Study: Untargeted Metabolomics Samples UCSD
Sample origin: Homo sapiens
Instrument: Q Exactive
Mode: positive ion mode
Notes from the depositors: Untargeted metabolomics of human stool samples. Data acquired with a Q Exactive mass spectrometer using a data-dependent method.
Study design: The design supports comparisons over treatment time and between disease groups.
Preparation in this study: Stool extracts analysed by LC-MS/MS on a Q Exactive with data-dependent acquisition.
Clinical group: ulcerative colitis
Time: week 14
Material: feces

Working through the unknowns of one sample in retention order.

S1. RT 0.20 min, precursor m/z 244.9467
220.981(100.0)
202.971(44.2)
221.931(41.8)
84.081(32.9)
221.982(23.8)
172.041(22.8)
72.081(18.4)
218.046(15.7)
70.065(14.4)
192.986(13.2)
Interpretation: Reads as inorganic or metal-containing ion.

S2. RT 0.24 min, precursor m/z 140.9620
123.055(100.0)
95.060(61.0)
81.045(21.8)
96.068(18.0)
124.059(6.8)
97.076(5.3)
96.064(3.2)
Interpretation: No confident match or formula.

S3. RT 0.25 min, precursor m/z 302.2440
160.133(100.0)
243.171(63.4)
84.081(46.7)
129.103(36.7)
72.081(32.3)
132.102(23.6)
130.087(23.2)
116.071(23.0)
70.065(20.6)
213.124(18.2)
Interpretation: Likely formula C15H31N3O3 ([M+H]+, ion C15H32N3O3+). Likely class: Carboxylic acids and derivatives.
Annotated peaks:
70.065: C4H8N+
72.081: C4H10N+
84.081: C5H10N+
116.071: C5H10NO2+
129.103: C6H13N2O+
130.087: C6H12NO2+
132.102: C6H14NO2+
160.133: C8H18NO2+
243.171: C12H23N2O3+

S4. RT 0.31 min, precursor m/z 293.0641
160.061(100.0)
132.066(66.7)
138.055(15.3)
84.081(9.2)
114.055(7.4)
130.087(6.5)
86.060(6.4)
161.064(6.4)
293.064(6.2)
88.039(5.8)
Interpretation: Fragments with one fitting formula: 160.061 C6H10NO4+, 138.055 C7H8NO2+, 132.066 C5H10NO3+, 130.087 C6H12NO2+, 114.055 C5H8NO2+, 88.039 C3H6NO2+, 86.060 C4H8NO+, 84.081 C5H10N+.

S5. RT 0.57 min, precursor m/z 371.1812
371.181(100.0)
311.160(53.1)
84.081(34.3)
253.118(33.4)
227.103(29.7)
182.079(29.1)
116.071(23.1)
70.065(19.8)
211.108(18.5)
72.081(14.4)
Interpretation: Ranked ion formulas (unconfirmed): C17H27N2O7+ (93% of fragment height). Under C17H27N2O7+: main product ions: 311.160 C15H23N2O5+, 253.118 C12H17N2O4+, 227.103 C10H15N2O4+, 211.108 C10H15N2O3+, 116.071 C5H10NO2+, 84.081 C5H10N+, 72.081 C4H10N+, 70.065 C4H8N+. Losses from the precursor: C2H4O2 to 311.160.

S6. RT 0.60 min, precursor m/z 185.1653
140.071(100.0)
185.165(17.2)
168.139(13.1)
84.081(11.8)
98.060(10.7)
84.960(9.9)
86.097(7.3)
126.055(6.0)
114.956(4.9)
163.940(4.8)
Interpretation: Tentative composition C10H21N2O+. This ion alone may not settle the call. Much of the strong signal is not assigned to this ion.

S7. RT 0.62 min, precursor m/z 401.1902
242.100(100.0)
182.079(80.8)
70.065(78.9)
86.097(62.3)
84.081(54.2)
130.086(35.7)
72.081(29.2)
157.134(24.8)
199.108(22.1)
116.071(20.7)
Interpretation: Tentative composition C16H30N2NaO8+. This ion alone may not settle the call.
Annotated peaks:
70.065: C4H8N+
72.081: C4H10N+
84.081: C5H10N+
86.097: C5H12N+
116.071: C5H10NO2+
130.086: C6H12NO2+
157.134: C8H17N2O+
182.079: C7H13NNaO3+
199.108: C9H15N2O3+
242.100: C9H17NNaO5+

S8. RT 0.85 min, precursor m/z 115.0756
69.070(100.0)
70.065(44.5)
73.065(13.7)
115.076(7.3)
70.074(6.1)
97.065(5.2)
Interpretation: Losses from the precursor: C2H2O to 73.065, CH2O2 to 69.070. Fragments with one fitting formula: 97.065 C6H9O+, 73.065 C4H9O+, 70.065 C4H8N+, 69.070 C5H9+. Commonly read as 70.065 (proline immonium), though other structures fit.
